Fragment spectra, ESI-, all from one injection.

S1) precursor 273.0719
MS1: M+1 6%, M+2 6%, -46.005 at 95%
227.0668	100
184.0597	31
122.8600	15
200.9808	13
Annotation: Ion formula probably C10H13N2O7-. RT = 3.3 min CE 30.

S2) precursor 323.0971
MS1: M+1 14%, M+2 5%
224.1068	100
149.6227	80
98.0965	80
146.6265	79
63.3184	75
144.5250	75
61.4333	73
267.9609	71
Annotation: Ion formula probably C12H19O10-. A better scan would help confirm this. Much of the strong signal is not assigned to this ion. RT = 3.3 min CE 30.

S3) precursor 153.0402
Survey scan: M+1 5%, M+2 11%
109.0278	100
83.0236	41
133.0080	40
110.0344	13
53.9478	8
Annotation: Losses from the precursor: HNCO to 110.0344. By mass alone: 110.0344 C4H4N3O-, 83.0236 C3H3N2O-. No confident formula. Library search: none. RT = 3.3 min CE 30.

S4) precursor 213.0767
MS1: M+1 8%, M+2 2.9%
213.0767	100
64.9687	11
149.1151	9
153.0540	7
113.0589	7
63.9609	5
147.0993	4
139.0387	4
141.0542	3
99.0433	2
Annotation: Losses from the precursor: C2H4O2 to 153.0540. By mass alone: 139.0387 C7H7O3-. No confident formula. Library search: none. RT = 3.4 min CE 30.

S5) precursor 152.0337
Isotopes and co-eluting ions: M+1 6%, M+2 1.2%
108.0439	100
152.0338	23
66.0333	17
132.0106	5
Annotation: Likely formula C7H7NO3 ([M-H]-, ion C7H6NO3-). Confidence 0.90. RT = 3.4 min CE 30.
Candidates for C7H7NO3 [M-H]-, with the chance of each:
  14% 4-aminosalicylic acid, Nc1ccc(C(=O)O)c(O)c1
  9% 3-amino-5-hydroxybenzoic acid, Nc1cc(O)cc(C(=O)O)c1
  7% 5-acetyl-1H-pyrrole-3-carboxylic acid, CC(=O)c1cc(C(=O)O)c[nH]1
  4% 7-oxo-1-azabicyclo[3.2.0]hept-2-ene-2-carboxylic acid, O=C(O)C1=CCC2CC(=O)N12
  3% CC(=O)c1c[nH]cc1C(=O)O (in silico)
  63% other
Peak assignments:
  66.0333: C4H4N-
  108.0439: C6H6NO-
  152.0338: precursor

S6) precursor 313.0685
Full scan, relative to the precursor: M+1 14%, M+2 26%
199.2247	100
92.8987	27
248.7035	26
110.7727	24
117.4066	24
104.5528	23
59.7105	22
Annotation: Ion formula probably C11H18ClO8-. This ion alone may not settle the call. Much of the strong signal is not assigned to this ion. RT = 3.5 min CE 30.

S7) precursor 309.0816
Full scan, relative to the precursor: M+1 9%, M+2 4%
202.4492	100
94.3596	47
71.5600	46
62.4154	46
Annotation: Composition C11H17O10-; not identified further. A better scan would help confirm this. Much of the strong signal is not assigned to this ion. RT = 3.5 min CE 30.

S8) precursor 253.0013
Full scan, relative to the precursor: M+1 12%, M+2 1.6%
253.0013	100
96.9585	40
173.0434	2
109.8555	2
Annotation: Likely formula C7H10O8S ([M-H]-, ion C7H9O8S-). Confidence 0.73. RT = 3.5 min CE 30.
Candidates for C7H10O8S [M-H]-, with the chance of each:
  35% CC1OC(C(=O)O)=CC(O)C1OS(=O)(=O)O
  14% 4-hydroxy-3-methylidene-5-sulfooxyoxane-2-carboxylic acid, C=C1C(C(=O)O)OCC(OS(=O)(=O)O)C1O
  9% 3,4-dihydroxy-5-(sulfooxy)cyclohex-1-ene-1-carboxylic acid, O=C(O)C1=CC(O)C(O)C(OS(=O)(=O)O)C1
  9% 3,5-dihydroxy-4-(sulfooxy)cyclohex-1-ene-1-carboxylic acid, O=C(O)C1=CC(O)C(OS(=O)(=O)O)C(O)C1
  33% other
Peak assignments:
  96.9585: HO4S-
  173.0434: C7H9O5-
  253.0013: precursor

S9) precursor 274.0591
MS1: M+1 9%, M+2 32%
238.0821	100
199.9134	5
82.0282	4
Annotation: Tentatively N-(2,6-dioxopiperidin-3-yl)-5-oxopyrrolidine-2-carboxamide, O=C1CCC(NC(=O)C2CCC(=O)N2)C(=O)N1 or a related isomer (C10H13N3O4, [M+Cl]-). Likely class: Carboxylic acids and derivatives. Confidence 0.62. RT = 4.1 min CE 30.
Candidates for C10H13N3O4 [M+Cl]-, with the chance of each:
  62% N-(2,6-dioxopiperidin-3-yl)-5-oxopyrrolidine-2-carboxamide, O=C1CCC(NC(=O)C2CCC(=O)N2)C(=O)N1
  38% other
Peak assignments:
  82.0282: C4H4NO-
  238.0821: C10H12N3O4-

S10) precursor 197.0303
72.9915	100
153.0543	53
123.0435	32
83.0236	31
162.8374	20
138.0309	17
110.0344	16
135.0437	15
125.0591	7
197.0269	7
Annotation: By mass alone: 110.0344 C4H4N3O-, 83.0236 C3H3N2O-. No confident formula. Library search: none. The spectrum may be mixed. RT = 4.4 min CE 30.

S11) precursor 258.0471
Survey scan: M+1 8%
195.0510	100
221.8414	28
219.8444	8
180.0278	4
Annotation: No confident formula. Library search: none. RT = 4.5 min CE 30.

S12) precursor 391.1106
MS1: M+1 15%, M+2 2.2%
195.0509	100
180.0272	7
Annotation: Ion formula probably C14H15N8O6-. Confidence 0.81. RT = 4.5 min CE 30.
Peak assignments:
  195.0509: C7H7N4O3-

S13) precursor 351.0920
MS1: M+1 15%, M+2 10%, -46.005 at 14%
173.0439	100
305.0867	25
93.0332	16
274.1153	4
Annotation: Ion formula probably C13H19O11-. Confidence 0.64. RT = 4.6 min CE 30.
Peak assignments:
  93.0332: C6H5O-
  173.0439: C7H9O5-

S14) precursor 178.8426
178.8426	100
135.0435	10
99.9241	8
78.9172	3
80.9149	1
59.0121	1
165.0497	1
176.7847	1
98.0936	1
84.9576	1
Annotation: Likely inorganic or metal-containing ion. Confidence 0.80. RT = 4.6 min CE 30.

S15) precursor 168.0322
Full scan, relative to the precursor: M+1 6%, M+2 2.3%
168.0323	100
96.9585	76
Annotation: Likely formula C4H11NO4S ([M-H]-, ion C4H10NO4S-). Likely class: Organic sulfuric acids and derivatives. A better scan would help confirm this. Confidence 0.92. RT = 4.6 min CE 30.
Peak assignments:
  96.9585: HO4S-
  168.0323: precursor

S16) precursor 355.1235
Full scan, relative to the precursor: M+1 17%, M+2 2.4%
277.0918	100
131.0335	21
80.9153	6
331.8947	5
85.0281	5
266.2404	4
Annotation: Ranked ion formulas (unconfirmed): C14H19N4O7-, score 0.10. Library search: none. RT = 4.7 min CE 30.

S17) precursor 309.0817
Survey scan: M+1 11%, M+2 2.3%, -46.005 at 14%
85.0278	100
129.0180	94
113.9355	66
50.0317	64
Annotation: Ion formula probably C11H17O10-. Confidence 0.81. RT = 4.7 min CE 30.
Peak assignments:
  85.0278: C4H5O2-
  129.0180: C5H5O4-

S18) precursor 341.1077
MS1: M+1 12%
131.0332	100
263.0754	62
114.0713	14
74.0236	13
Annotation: Ion formula probably C12H21O11-. Confidence 0.84. RT = 4.7 min CE 30.
Candidates, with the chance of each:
  7% OCC1OC(O)C(O)(C2(O)C(CO)OCC(O)C2O)C(O)C1O as [M-H]-
  5% COC1OC(CO)C(O)C1OC1OC(CO)C(O)C1O as [M+HCOO]-
  3% COC(=O)C1(OC)CC(O)C(O)C(C(O)C(O)CO)O1 as [M+HCOO]-
  85% other
Peak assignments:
  131.0332: C5H7O4-
  263.0754: C10H15O8-

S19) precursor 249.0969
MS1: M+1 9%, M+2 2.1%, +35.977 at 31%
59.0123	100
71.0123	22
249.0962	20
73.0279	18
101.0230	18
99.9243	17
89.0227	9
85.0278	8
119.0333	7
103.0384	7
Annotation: Likely formula C10H18O7 ([M-H]-, ion C10H17O7-). Confidence 0.85. RT = 4.7 min CE 30.
Candidates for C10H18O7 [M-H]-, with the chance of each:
  43% CC(CC(=O)O)OC1OC(C)C(O)C(O)C1O
  4% CC1OC(OCCCC(=O)O)C(O)C(O)C1O (in silico)
  53% other
Peak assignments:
  59.0123: C2H3O2-
  71.0123: C3H3O2-
  73.0279: C3H5O2-
  85.0278: C4H5O2-
  89.0227: C3H5O3-
  101.0230: C4H5O3-
  103.0384: C4H7O3-
  119.0333: C4H7O4-
  249.0962: precursor

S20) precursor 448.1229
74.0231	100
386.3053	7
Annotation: By mass alone: 74.0231 C2H4NO2-. Commonly read as 74.0231 (glycinate), though other structures fit. Ranked ion formulas (unconfirmed): C21H22NO10-, score 0.81. The first would be C21H23NO10 as [M-H]-. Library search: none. The spectrum may be mixed. RT = 4.9 min CE 30.

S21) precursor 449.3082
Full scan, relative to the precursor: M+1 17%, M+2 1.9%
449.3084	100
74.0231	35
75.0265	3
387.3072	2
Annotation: Likely Glycoursodeoxycholic acid, CC(CCC(=O)NCC(=O)O)C1CCC2C3C(O)CC4CC(O)CCC4(C)C3CCC12C or a close isomer (C26H43NO5, [M-H]-). Likely class: Steroids and steroid derivatives. The selected precursor is its M+1 isotope peak. Confidence 0.89. RT = 4.9 min CE 30.

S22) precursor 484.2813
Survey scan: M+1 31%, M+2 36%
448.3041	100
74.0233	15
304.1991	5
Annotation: Likely Glycoursodeoxycholic acid, CC(CCC(=O)NCC(=O)O)C1CCC2C3C(O)CC4CC(O)CCC4(C)C3CCC12C or a close isomer (C26H43NO5, [M+Cl]-). A better scan would help confirm this. Confidence 0.76. RT = 4.9 min CE 30.
Candidates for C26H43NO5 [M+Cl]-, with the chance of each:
  29% glycodeoxycholic acid, CC(CCC(=O)NCC(=O)O)C1CCC2C3CCC4CC(O)CCC4(C)C3CC(O)C12C
  16% Glycoursodeoxycholic acid, CC(CCC(=O)NCC(=O)O)C1CCC2C3C(O)CC4CC(O)CCC4(C)C3CCC12C
  4% Glycohyodeoxycholic acid, CC(CCC(=O)NCC(=O)O)C1CCC2C3CC(O)C4CC(O)CCC4(C)C3CCC12C
  51% other
Peak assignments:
  74.0233: C2H4NO2-
  448.3041: C26H42NO5-

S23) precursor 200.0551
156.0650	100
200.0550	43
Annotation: Ion formula probably C8H10NO5-. Likely class: Carboxylic acids and derivatives. Confidence 0.61. RT = 5.0 min CE 30.
Peak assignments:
  156.0650: C7H10NO3-
  200.0550: precursor

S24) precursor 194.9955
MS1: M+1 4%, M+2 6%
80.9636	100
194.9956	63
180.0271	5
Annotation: Ion formula probably C5H7O6S-. Confidence 0.64. RT = 5.0 min CE 30.
Peak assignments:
  80.9636: HO3S-
  194.9956: precursor

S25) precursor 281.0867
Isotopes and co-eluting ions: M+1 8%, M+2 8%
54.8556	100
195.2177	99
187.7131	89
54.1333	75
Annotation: Ion formula probably C10H17O9-. A better scan would help confirm this. Much of the strong signal is not assigned to this ion. RT = 5.1 min CE 30.

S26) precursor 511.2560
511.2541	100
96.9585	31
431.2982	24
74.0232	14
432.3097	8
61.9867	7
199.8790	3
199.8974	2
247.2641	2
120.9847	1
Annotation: Ion formula probably C26H40NO7S-. The selected precursor is its M+1 isotope peak. Confidence 0.74. RT = 5.3 min CE 30.

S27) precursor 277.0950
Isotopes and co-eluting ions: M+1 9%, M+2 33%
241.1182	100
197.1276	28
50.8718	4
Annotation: Likely formula C11H18N2O4 ([M+Cl]-, ion C11H18ClN2O4-). Confidence 0.89. RT = 5.3 min CE 30.
Candidates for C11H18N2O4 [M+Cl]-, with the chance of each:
  6% Pyroglutamylleucine, CC(C)CC(NC(=O)C1CCC(=O)N1)C(=O)O
  4% CC(C)CC(N)C(=O)N1C(=O)CCC1C(=O)O (in silico)
  4% PyroglutamylIsoleucine, CCC(C)C(NC(=O)C1CCC(=O)N1)C(=O)O
  3% CC(C)CC1NC(=O)C(CCC(=O)O)NC1=O
  3% CCC(C)C(N)C(=O)N1C(=O)CCC1C(=O)O (in silico)
  80% other
Peak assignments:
  197.1276: C10H17N2O2-
  241.1182: C11H17N2O4-

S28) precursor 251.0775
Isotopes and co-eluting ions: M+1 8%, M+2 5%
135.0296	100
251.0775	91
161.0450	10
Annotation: [M-H]- of C10H12N4O4, probably Deoxyinosine, O=c1[nH]cnc2c1ncn2C1CC(O)C(CO)O1. Likely class: Purine nucleosides. Confidence 0.75. RT = 5.4 min CE 30.
Candidates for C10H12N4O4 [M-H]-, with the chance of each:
  75% Deoxyinosine, O=c1[nH]cnc2c1ncn2C1CC(O)C(CO)O1
  25% other
Peak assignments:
  135.0296: C5H3N4O-
  161.0450: C7H5N4O-
  251.0775: precursor

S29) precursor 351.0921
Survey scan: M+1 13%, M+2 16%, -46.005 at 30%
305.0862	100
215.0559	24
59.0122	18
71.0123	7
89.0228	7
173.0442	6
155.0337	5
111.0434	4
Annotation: Ion formula probably C13H19O11-. Confidence 0.79. RT = 5.4 min CE 30.
Peak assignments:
  71.0123: C3H3O2-
  89.0228: C3H5O3-
  111.0434: C6H7O2-
  155.0337: C7H7O4-
  173.0442: C7H9O5-
  305.0862: C12H17O9-

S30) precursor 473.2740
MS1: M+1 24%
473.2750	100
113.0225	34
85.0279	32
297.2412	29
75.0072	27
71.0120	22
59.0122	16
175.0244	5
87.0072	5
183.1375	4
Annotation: Losses from the precursor: C6H8O6 to 297.2412. By mass alone: 113.0225 C5H5O3-, 87.0072 C3H3O3-, 85.0279 C4H5O2-, 75.0072 C2H3O3-. Commonly read as 113.0225 (hexuronic acid or hexose fragment), though other structures fit. No confident formula. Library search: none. RT = 5.5 min CE 30.

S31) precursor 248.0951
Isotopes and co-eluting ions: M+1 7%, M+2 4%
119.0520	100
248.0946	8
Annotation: Likely formula C10H19NO4S ([M-H]-, ion C10H18NO4S-). Likely class: Carboxylic acids and derivatives. Confidence 0.78. RT = 5.6 min CE 30.
Peak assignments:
  119.0520: C5H11OS-
  248.0946: precursor

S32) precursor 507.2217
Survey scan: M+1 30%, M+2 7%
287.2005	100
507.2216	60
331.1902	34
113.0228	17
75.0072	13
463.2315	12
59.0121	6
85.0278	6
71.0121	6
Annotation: By mass alone: 113.0228 C5H5O3-, 85.0278 C4H5O2-, 75.0072 C2H3O3-. Commonly read as 113.0228 (hexuronic acid or hexose fragment), though other structures fit. No confident formula. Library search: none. RT = 5.6 min CE 30.

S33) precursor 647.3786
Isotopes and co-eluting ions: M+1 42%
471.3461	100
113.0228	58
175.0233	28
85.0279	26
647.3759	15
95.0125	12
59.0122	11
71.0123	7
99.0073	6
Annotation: Composition C36H55O10-; not identified further. Confidence 1.00. RT = 5.7 min CE 30.
Peak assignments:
  71.0123: C3H3O2-
  85.0279: C4H5O2-
  95.0125: C5H3O2-
  99.0073: C4H3O3-
  113.0228: C5H5O3-
  175.0233: C6H7O6-
  647.3759: precursor

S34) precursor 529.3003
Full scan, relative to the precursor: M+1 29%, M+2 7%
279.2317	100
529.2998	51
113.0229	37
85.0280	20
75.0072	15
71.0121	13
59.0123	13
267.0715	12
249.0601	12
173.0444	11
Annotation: By mass alone: 113.0229 C5H5O3-, 85.0280 C4H5O2-, 75.0072 C2H3O3-. Commonly read as 113.0229 (hexuronic acid or hexose fragment), though other structures fit. No confident formula. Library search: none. RT = 5.7 min CE 30.

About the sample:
Source: Homo sapiens
Instrument: Thermo Q Exactive Plus Orbitrap
Study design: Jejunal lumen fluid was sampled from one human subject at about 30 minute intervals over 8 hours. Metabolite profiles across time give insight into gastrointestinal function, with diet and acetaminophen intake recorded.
Material: jejunum lumen supernatant
Time: time point 15
Method: HILIC, negative mode
Run details: factor: Time point 15
Dataset: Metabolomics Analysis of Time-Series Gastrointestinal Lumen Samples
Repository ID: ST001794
